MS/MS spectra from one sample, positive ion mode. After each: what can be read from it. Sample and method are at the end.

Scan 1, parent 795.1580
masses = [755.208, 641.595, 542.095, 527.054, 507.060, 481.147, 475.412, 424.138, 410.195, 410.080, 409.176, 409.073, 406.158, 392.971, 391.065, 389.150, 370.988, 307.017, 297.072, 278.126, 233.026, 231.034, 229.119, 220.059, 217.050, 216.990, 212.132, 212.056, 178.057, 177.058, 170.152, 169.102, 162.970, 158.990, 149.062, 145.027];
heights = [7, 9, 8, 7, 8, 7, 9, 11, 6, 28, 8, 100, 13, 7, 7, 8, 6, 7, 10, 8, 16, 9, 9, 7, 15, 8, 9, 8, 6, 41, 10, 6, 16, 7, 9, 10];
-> [2M+Na]+ of C16H18O11, probably O-Feruloylgalactaric acid, COc1cc(C=CC(=O)OC(C(=O)O)C(O)C(O)C(O)C(=O)O)ccc1O. Another ion of the same compound would help confirm this. tR 89 s.

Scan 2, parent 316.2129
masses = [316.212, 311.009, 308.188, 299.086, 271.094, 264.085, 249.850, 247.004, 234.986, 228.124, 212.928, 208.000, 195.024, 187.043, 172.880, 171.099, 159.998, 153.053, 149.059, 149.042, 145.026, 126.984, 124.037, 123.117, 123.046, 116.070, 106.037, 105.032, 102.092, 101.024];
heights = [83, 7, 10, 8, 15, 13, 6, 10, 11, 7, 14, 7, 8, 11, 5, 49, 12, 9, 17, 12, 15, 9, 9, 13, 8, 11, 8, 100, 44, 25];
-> Best ion formula, uncertain: C16H30NO5+. This scan alone may not settle the call. tR 97 s.
Candidates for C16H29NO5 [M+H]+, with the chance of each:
COC(=O)CCC(=O)OCCN1C(C)(C)CC(O)CC1(C)C, p=0.27
C=C(CC(=O)OC)OOCCN1C(C)(C)CC(O)CC1(C)C, p=0.12
none of these, p=0.61

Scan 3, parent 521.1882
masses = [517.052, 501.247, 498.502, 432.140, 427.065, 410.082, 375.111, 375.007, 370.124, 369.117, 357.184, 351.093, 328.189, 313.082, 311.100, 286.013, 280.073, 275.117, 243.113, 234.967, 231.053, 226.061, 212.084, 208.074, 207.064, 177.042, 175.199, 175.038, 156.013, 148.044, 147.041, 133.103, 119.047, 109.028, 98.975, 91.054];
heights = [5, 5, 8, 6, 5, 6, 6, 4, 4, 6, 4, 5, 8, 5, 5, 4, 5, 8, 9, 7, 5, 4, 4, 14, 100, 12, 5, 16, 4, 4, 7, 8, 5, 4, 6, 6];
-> Best ion formula, uncertain: C22H33O14+. tR 109 s.

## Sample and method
Species named by the depositors: Citrus sinensis
Instrument: maXis 4G
Study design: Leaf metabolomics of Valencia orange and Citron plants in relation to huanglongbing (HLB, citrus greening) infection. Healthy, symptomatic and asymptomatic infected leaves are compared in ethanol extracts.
This injection: extract: ethanol; material: leaf
Project: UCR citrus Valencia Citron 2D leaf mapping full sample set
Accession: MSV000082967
